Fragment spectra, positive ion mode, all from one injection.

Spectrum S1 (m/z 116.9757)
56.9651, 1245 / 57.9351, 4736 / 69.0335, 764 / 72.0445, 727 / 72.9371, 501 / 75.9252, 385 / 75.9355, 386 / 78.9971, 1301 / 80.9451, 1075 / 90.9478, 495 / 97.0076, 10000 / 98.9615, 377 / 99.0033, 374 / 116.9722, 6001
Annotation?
No confident formula. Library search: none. Retention time: 71 s.

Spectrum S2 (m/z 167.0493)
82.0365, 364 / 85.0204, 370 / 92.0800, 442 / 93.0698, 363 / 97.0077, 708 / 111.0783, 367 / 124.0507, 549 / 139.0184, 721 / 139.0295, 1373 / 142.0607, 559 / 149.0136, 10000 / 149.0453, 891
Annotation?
No confident formula. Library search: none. Retention time: 70 s.

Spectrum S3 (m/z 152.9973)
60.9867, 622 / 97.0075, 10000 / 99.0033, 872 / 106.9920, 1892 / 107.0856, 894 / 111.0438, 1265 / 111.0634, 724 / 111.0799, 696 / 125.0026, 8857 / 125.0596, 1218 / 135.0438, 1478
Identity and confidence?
Reads as metal adduct ion. This scan alone may not settle the call. Retention time: 69 s.

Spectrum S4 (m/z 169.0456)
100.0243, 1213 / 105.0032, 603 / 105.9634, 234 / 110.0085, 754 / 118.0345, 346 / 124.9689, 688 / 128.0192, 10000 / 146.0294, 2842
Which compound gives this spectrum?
Reads as magnesium adduct ion (MgC5H9N2O3+). Retention time: 73 s.

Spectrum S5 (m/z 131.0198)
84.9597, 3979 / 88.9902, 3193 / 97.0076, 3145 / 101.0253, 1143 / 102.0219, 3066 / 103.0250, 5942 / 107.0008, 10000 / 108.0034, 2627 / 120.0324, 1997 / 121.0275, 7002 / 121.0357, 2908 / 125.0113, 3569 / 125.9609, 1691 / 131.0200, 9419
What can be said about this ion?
Neutral losses: CO to 103.0250. No confident formula. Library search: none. Retention time: 79 s.

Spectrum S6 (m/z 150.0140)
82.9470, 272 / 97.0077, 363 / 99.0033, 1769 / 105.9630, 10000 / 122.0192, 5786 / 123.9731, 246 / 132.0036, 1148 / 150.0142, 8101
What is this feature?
Neutral losses: H2O to 132.0036, CO to 122.0192. No confident formula. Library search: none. Retention time: 77 s.

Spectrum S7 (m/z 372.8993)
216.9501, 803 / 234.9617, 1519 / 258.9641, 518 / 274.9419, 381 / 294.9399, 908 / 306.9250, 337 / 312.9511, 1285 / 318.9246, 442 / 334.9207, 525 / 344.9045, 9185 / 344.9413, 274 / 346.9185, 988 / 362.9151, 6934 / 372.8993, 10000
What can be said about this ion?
Reads as inorganic or metal-containing ion. Retention time: 77 s.

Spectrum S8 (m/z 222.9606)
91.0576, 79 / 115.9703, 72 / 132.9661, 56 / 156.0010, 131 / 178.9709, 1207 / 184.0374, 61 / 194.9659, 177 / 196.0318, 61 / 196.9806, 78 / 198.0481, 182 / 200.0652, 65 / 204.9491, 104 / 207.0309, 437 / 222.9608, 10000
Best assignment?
Neutral losses: CO to 194.9659, CO2 to 178.9709. No confident formula. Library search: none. Retention time: 70 s.

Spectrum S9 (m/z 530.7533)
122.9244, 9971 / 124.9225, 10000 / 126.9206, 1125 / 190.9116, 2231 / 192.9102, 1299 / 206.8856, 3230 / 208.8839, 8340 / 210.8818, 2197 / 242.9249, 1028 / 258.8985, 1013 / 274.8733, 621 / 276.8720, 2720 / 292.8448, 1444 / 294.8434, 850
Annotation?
Reads as inorganic or metal-containing ion. Retention time: 86 s.

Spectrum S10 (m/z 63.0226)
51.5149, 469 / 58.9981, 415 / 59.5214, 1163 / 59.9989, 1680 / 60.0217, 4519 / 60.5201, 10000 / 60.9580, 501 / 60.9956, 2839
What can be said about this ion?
Tentative composition C5H3+. This ion alone may not settle the call. Much of the strong signal is not assigned to this ion. Retention time: 76 s.

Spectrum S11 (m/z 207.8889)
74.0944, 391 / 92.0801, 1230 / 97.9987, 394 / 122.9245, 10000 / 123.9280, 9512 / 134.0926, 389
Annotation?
Reads as inorganic or metal-containing ion. Retention time: 86 s.

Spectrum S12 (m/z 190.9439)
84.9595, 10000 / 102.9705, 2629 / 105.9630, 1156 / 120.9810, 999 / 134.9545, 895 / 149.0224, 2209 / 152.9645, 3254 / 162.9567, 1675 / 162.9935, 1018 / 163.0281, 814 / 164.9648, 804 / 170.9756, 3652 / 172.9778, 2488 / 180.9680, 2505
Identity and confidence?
Reads as inorganic or metal-containing ion. Retention time: 76 s.

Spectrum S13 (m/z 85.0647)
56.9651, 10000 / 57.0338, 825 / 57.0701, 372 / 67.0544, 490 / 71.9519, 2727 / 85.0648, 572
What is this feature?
Ion C5H9O+, likely [M+H]+ of C5H8O; structure open. Much of the strong signal is not assigned to this ion. Retention time: 65 s.

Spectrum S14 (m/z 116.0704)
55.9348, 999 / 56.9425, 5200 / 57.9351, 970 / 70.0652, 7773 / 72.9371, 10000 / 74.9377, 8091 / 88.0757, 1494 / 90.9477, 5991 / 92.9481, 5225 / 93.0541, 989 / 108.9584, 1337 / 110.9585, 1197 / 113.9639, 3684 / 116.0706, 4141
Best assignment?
[M+H]+ of C5H9NO2, probably Proline, O=C(O)C1CCCN1. Much of the strong signal is not assigned to this ion. Retention time: 47 s.

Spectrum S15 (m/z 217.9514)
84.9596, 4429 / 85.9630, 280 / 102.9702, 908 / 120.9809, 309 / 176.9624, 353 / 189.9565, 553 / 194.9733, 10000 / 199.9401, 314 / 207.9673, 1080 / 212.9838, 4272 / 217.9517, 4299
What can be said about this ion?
Reads as inorganic or metal-containing ion. This scan alone may not settle the call. Retention time: 78 s.

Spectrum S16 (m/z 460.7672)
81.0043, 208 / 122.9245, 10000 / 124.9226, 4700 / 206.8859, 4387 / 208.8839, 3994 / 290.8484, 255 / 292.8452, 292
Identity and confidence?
Reads as inorganic or metal-containing ion. Retention time: 84 s.

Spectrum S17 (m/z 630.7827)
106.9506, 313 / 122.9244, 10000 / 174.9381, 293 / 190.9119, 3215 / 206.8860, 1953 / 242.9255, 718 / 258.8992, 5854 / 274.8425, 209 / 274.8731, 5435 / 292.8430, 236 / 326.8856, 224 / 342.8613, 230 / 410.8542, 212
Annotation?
Reads as inorganic or metal-containing ion. Retention time: 86 s.

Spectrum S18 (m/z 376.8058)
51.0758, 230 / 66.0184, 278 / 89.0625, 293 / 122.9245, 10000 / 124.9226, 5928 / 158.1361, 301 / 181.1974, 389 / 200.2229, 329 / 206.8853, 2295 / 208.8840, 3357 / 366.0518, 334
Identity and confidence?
Reads as inorganic or metal-containing ion. Retention time: 85 s.

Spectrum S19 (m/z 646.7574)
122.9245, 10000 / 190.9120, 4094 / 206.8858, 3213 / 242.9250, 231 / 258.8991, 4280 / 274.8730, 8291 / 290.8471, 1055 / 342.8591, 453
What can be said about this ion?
Reads as inorganic or metal-containing ion. Retention time: 84 s.

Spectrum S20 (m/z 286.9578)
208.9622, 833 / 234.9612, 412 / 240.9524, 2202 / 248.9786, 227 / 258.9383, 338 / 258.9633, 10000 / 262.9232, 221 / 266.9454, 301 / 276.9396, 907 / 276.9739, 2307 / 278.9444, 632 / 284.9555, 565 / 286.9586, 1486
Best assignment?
Reads as inorganic or metal-containing ion. Retention time: 77 s.

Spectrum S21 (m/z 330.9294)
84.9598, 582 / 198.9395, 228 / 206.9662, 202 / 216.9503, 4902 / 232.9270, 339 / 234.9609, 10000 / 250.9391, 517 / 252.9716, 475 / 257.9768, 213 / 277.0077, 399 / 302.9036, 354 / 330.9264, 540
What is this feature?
Reads as inorganic or metal-containing ion. Retention time: 80 s.

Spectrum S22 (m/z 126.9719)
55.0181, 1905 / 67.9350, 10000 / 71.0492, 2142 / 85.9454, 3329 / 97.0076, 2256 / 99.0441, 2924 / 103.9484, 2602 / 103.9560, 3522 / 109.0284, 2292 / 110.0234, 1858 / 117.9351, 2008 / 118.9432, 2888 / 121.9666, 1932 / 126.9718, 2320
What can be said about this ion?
Reads as chromium adduct ion (CrC2H5NO2+). Retention time: 69 s.

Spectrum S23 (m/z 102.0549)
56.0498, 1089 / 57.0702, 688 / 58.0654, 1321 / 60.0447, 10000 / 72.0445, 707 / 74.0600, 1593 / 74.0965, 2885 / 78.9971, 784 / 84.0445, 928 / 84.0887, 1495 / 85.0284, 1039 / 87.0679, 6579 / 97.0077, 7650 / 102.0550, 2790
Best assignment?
The ion is C4H8NO2+. Retention time: 56 s.

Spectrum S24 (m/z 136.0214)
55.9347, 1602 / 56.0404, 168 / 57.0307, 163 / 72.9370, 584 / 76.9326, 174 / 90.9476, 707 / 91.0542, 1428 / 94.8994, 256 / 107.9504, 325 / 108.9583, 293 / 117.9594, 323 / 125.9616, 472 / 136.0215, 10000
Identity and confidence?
Reads as inorganic or metal-containing ion. Retention time: 60 s.

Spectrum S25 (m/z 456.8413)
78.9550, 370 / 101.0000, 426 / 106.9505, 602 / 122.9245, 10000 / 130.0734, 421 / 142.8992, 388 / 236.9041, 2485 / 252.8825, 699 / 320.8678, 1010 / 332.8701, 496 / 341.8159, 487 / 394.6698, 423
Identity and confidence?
Reads as inorganic or metal-containing ion. Retention time: 84 s.

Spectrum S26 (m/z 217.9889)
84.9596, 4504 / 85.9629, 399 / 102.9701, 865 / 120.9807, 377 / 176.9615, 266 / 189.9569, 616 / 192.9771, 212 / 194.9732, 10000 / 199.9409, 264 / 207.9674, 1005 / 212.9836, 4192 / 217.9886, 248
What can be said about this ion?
Reads as inorganic or metal-containing ion. Retention time: 79 s.

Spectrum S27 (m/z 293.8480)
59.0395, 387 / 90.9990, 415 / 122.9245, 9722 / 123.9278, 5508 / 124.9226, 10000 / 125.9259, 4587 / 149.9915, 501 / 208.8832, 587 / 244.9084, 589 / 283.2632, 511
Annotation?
Reads as inorganic or metal-containing ion. Retention time: 86 s.

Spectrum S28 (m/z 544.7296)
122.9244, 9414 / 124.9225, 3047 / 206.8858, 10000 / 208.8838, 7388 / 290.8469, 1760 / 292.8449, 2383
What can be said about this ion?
Reads as inorganic or metal-containing ion. Retention time: 85 s.

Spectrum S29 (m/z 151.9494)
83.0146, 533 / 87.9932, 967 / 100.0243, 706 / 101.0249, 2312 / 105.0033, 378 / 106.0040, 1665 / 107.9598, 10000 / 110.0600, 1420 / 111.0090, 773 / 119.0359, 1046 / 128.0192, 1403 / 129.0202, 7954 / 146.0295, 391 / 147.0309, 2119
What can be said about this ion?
Reads as inorganic or metal-containing ion. This scan alone may not settle the call. Retention time: 79 s.

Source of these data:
Organism or sample type: Homo sapiens
Sample metadata: material: stool; extract: lyophilized; method: LC-MS/MS positive, data-dependent MS2 setting IE1; treatment: omnivore diet
Title: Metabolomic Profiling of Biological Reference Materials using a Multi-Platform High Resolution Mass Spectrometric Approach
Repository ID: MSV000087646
